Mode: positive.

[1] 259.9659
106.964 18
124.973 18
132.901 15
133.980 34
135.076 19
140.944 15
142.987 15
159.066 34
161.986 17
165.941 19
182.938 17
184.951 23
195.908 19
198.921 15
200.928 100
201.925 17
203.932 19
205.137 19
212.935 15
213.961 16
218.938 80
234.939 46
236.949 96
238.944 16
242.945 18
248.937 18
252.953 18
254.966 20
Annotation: Ion formula probably C7H9Cl3NO3+. Some main peaks are unassigned, so the spectrum may be mixed. It comes off at 4.6 min.

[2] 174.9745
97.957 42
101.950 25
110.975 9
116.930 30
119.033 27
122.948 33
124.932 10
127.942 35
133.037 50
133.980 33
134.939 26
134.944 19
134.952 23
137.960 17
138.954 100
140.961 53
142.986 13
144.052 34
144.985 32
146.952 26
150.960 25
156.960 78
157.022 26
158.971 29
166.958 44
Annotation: Likely inorganic or metal-containing ion. (p = 0.65). It comes off at 4.5 min.

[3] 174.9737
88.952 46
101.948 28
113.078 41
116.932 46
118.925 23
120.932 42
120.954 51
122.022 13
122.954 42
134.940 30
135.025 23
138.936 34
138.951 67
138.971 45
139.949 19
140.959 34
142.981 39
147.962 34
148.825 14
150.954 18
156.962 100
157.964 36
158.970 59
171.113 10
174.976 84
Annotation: Likely inorganic or metal-containing ion. (p = 0.65). It comes off at 4.6 min.

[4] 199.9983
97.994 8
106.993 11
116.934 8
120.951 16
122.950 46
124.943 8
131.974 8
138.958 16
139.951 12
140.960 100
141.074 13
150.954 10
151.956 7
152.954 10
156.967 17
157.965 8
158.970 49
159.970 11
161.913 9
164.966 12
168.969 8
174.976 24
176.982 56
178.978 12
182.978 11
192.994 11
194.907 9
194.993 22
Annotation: Likely inorganic or metal-containing ion. (p = 0.80). It comes off at 4.5 min.

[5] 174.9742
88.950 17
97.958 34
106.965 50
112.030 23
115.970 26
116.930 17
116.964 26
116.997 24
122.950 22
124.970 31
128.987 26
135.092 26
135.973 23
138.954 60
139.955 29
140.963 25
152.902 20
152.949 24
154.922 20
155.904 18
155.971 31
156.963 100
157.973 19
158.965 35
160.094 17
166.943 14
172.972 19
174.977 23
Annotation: Ion formula probably C2H7O5S2+. Some main peaks are unassigned, so the spectrum may be mixed. It comes off at 4.6 min.

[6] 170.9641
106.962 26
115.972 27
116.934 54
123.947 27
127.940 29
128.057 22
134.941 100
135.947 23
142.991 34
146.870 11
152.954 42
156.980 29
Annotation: Likely inorganic or metal-containing ion. (p = 0.65). It comes off at 4.7 min.

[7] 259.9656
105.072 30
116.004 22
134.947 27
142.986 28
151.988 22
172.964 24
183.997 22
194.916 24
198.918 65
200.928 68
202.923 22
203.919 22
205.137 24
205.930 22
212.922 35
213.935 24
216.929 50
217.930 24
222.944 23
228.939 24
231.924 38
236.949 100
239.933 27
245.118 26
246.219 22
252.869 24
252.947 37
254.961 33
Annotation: Likely inorganic or metal-containing ion. (p = 0.65). It comes off at 4.5 min.

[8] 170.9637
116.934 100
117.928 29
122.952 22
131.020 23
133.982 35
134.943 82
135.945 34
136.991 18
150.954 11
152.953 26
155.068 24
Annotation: Likely inorganic or metal-containing ion. (p = 0.65). It comes off at 4.7 min.

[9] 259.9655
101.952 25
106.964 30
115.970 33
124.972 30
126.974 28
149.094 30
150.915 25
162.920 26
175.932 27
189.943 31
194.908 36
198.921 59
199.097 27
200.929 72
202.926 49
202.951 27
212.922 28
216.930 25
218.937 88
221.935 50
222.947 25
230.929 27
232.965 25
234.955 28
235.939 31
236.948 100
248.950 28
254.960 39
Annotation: Likely inorganic or metal-containing ion. (p = 0.65). It comes off at 4.6 min.

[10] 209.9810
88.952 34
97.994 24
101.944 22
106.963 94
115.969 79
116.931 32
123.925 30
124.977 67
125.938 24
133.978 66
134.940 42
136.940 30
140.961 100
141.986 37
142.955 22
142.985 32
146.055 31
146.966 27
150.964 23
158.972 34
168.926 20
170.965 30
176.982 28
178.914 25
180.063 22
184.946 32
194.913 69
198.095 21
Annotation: Likely inorganic or metal-containing ion. (p = 0.65). It comes off at 4.6 min.

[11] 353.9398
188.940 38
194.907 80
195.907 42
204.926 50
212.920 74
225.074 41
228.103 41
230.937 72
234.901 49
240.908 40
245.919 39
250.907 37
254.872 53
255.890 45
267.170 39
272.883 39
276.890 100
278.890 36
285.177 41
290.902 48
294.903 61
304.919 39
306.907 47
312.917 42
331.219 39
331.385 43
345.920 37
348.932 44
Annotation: Likely inorganic or metal-containing ion. (p = 0.65). It comes off at 4.9 min.

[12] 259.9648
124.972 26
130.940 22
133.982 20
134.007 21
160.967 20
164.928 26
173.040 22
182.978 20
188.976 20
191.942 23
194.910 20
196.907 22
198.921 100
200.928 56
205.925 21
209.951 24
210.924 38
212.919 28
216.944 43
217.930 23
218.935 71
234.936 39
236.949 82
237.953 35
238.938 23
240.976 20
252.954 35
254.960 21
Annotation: Likely inorganic or metal-containing ion. (p = 0.65). It comes off at 4.6 min.

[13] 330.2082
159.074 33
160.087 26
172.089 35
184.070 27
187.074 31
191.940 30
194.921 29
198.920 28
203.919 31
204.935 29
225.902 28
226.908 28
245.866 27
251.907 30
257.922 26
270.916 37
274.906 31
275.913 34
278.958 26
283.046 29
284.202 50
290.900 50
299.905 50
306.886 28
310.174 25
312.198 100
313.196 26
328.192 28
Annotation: Ion formula probably C20H28NO3+. Some main peaks are unassigned, so the spectrum may be mixed. It comes off at 4.9 min.

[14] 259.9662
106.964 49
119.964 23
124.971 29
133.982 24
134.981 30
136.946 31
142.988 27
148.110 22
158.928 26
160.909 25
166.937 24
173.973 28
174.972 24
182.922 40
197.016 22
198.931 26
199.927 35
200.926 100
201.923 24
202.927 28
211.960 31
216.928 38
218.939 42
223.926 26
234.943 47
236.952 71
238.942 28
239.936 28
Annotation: Ion formula probably C7H9Cl3NO3+. Some main peaks are unassigned, so the spectrum may be mixed. It comes off at 4.7 min.

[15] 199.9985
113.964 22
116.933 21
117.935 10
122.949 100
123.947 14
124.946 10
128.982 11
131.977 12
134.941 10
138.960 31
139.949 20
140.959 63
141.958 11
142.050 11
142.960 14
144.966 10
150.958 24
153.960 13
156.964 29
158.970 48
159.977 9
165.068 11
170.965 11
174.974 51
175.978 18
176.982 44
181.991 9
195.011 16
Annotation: Likely inorganic or metal-containing ion. (p = 0.80). It comes off at 4.5 min.

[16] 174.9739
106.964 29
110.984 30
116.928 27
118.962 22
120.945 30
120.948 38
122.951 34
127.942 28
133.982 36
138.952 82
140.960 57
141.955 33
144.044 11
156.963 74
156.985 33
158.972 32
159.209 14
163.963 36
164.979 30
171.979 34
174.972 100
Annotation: Likely inorganic or metal-containing ion. (p = 0.65). It comes off at 4.5 min.

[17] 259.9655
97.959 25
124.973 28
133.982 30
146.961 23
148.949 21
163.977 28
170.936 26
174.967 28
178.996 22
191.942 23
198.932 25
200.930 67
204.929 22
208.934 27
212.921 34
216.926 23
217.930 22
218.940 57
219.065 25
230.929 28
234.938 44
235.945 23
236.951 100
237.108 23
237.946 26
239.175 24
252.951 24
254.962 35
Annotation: Likely inorganic or metal-containing ion. (p = 0.65). It comes off at 4.7 min.

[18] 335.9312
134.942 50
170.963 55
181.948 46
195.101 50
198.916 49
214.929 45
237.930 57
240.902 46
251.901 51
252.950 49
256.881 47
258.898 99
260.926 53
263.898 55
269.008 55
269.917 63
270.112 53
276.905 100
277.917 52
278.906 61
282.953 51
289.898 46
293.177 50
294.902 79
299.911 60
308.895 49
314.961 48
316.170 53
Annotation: Likely inorganic or metal-containing ion. (p = 0.65). It comes off at 4.7 min.

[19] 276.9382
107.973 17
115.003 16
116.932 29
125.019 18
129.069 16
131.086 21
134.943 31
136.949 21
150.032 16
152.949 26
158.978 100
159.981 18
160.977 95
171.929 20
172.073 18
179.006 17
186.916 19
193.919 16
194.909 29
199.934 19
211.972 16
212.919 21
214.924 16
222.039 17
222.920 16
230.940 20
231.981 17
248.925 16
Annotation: Likely inorganic or metal-containing ion. (p = 0.65). It comes off at 4.6 min.

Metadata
Sample origin: Homo sapiens
Instrument: maXis
Preparation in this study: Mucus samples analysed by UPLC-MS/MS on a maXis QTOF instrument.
Study design: Mucus samples from cystic fibrosis patients (paired lung and sinus), non-CF sinusitis patients and healthy controls were profiled by LC-MS/MS. The design allows comparing sample site (lung vs sinus) within patients.
Sample: material: sinus mucus
Study: CF sinusitis samples
Tags: cystic fibrosis, sinusitis, sputum
MassIVE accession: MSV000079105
